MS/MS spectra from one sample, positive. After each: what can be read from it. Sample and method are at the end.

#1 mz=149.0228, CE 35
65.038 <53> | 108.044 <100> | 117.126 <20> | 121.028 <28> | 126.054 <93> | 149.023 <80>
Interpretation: Ion formula C8H5O3+; adduct and structure open. Much of the strong signal is not assigned to this ion. The spectrum may be mixed. RT 786 s.

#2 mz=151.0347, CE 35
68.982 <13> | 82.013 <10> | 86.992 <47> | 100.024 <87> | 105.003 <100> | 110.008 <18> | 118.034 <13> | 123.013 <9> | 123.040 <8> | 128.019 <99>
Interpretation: Probably not a sample metabolite as such: magnesium adduct ion, MgC5H7N2O2+. RT 789 s.

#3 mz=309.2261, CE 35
59.049 <100> "C3H7O+" | 220.095 <21> | 235.023 <24> | 237.852 <20>
Interpretation: Tentatively PPG (5), CC(O)COC(C)COC(C)COC(C)COC(C)CO (C15H32O6, [M+H]+). RT 783 s.
Candidates for C15H32O6 [M+H]+, with the chance of each: PPG (5), CC(O)COC(C)COC(C)COC(C)COC(C)CO 0.59 | something else 0.41

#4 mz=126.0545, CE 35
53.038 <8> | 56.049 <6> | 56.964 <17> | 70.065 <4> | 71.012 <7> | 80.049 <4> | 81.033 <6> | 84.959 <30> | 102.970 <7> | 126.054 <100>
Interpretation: C6H8NO2+; most likely C6H7NO2 as [M+H]+. No structure assigned. RT 788 s.

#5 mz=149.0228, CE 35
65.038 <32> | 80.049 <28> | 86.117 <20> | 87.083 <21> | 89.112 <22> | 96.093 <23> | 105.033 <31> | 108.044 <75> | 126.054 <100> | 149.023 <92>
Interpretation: Tentative composition C8H5O3+. Much of the strong signal is not assigned to this ion. The spectrum may be mixed. RT 783 s.

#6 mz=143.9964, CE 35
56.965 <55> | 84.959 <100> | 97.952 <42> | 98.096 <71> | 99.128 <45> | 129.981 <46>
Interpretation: Likely inorganic or metal-containing ion. RT 789 s.

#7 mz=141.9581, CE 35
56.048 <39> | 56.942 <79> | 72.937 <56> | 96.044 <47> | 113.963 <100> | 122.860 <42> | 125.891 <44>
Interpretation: Likely inorganic or metal-containing ion. RT 787 s.

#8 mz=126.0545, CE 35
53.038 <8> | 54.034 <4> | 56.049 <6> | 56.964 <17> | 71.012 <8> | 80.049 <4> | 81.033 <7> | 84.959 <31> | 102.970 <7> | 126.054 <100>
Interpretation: C6H8NO2+; most likely C6H7NO2 as [M+H]+. No structure assigned. RT 784 s.

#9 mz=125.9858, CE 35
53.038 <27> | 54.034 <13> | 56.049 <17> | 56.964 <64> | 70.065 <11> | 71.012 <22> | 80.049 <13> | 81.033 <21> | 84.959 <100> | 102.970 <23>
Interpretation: Probably not a sample metabolite as such: calcium adduct ion, CaC3H4NO2+. The spectrum may be mixed. RT 788 s.

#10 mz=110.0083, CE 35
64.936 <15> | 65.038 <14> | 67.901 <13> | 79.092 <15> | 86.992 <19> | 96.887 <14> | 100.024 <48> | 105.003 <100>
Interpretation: Probably not a sample metabolite as such: magnesium adduct ion, MgC3H4NO2+. A better scan would help confirm this. RT 787 s.

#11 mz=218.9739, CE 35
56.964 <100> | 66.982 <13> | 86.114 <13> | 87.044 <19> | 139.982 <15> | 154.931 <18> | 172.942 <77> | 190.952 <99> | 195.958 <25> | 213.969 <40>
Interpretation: Likely inorganic or metal-containing ion. RT 787 s.

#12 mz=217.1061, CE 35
55.054 <100> "C4H7+" | 83.049 <53> "C5H7O+" | 115.105 <44> | 139.016 <51> | 155.069 <81> "C8H11O3+" | 190.870 <44> | 210.022 <56> | 217.105 <58> "precursor"
Interpretation: C10H17O5+; most likely C10H16O5 as [M+H]+. No structure assigned. RT 787 s.

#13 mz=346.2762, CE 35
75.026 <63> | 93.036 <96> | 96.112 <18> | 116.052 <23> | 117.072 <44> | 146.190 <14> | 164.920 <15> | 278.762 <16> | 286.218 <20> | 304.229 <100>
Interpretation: Ranked ion formulas (unconfirmed): C19H40NO2S+, score 0.35. Mass differences fit C3H6 to 304.229. RT 783 s.

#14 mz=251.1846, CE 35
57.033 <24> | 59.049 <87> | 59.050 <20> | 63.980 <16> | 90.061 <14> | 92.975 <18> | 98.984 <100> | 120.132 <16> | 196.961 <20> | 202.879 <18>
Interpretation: Tentative composition C12H27O5+. Much of the strong signal is not assigned to this ion. RT 786 s.

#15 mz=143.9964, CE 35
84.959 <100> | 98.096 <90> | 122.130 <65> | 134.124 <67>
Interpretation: Likely inorganic or metal-containing ion. A better scan would help confirm this. RT 785 s.

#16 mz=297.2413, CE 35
64.044 <83> | 67.988 <75> "C3O2+•" | 81.069 <100> "C6H9+" | 183.137 <99> "C11H19O2+" | 232.928 <81> | 235.295 <72>
Interpretation: Tentative composition C18H33O3+. RT 785 s.

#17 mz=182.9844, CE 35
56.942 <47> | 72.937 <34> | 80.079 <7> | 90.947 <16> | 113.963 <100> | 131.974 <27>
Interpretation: Likely inorganic or metal-containing ion. RT 784 s.

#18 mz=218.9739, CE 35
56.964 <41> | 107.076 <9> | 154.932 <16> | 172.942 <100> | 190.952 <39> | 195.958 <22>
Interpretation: Likely inorganic or metal-containing ion. RT 784 s.

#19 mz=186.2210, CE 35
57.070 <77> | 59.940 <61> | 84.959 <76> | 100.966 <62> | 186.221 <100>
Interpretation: Ion formula C12H28N+; adduct and structure open. Much of the strong signal is not assigned to this ion. RT 787 s.

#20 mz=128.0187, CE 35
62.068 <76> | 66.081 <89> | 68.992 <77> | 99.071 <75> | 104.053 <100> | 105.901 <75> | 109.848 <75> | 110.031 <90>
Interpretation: Probably not a sample metabolite as such: magnesium adduct ion, MgC3H6NO3+. A better scan would help confirm this. RT 788 s.

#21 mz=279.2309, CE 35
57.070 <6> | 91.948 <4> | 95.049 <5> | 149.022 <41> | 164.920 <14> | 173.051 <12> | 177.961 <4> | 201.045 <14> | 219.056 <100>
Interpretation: Ion formula C18H31O2+; adduct and structure open. Another ion of the same compound would help confirm this. The spectrum may be mixed. RT 784 s.

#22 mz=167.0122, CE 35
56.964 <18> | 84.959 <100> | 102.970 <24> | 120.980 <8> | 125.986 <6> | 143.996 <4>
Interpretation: Likely inorganic or metal-containing ion. RT 785 s.

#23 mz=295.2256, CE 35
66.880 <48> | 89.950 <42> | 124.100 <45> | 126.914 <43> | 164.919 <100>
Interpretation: Ion formula C18H31O3+; adduct and structure open. A better scan would help confirm this. Much of the strong signal is not assigned to this ion. RT 783 s.

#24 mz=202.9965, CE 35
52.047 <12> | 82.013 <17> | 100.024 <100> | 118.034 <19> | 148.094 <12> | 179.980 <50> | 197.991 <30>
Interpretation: Probably not a sample metabolite as such: magnesium adduct ion, MgC4H7N2O4S+. RT 786 s.

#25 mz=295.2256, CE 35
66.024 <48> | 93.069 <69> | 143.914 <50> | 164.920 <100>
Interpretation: Ion formula C18H31O3+; adduct and structure open. A better scan would help confirm this. Much of the strong signal is not assigned to this ion. RT 788 s.

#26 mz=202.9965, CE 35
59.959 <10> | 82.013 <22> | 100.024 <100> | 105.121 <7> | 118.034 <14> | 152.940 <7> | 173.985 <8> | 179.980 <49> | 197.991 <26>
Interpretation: Probably not a sample metabolite as such: magnesium adduct ion, MgC4H7N2O4S+. RT 782 s.

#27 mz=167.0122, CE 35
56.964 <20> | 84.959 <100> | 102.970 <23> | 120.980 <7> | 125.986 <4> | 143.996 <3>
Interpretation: Likely inorganic or metal-containing ion. RT 789 s.

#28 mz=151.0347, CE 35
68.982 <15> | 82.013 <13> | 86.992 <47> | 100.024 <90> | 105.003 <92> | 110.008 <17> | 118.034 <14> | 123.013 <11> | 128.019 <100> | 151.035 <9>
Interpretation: Probably not a sample metabolite as such: magnesium adduct ion, MgC5H7N2O2+. RT 785 s.

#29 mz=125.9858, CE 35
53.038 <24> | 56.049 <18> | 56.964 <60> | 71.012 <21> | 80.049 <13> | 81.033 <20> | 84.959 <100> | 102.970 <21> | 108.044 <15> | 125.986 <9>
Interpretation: Probably not a sample metabolite as such: calcium adduct ion, CaC3H4NO2+. The spectrum may be mixed. RT 785 s.

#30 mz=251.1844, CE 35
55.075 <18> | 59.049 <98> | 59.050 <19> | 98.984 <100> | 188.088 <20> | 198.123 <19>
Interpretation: Ion formula C12H27O5+; adduct and structure open. A better scan would help confirm this. Much of the strong signal is not assigned to this ion. RT 782 s.

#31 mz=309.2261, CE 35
59.049 <100> "C3H7O+" | 59.969 <20> | 74.922 <21> | 143.145 <22> | 233.098 <18>
Interpretation: Tentatively PPG (5), CC(O)COC(C)COC(C)COC(C)COC(C)CO (C15H32O6, [M+H]+). RT 786 s.
Candidates for C15H32O6 [M+H]+, with the chance of each: PPG (5), CC(O)COC(C)COC(C)COC(C)COC(C)CO 0.51 | something else 0.49

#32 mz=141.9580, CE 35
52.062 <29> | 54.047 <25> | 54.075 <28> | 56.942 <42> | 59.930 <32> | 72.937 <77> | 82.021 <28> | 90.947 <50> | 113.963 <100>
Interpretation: Likely inorganic or metal-containing ion. RT 784 s.

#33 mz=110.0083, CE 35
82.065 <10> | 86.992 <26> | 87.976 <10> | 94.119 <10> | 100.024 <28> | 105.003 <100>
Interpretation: Probably not a sample metabolite as such: magnesium adduct ion, MgC3H4NO2+. RT 784 s.

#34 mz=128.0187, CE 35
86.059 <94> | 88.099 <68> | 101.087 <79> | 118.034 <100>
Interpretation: Probably not a sample metabolite as such: magnesium adduct ion, MgC3H6NO3+. A better scan would help confirm this. RT 785 s.

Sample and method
Sample origin: Homo sapiens
MS platform: Obitrap ID-X Tribrid
Study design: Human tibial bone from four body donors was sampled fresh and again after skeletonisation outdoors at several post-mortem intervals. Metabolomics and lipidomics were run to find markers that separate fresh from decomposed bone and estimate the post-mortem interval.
Time: 2-10 days (fresh, pre-placement)
Clinical group: deceased body donor
Decomposition stage: Fresh
Method: HILIC, positive ESI, metabolomics
Material: tibial bone
Data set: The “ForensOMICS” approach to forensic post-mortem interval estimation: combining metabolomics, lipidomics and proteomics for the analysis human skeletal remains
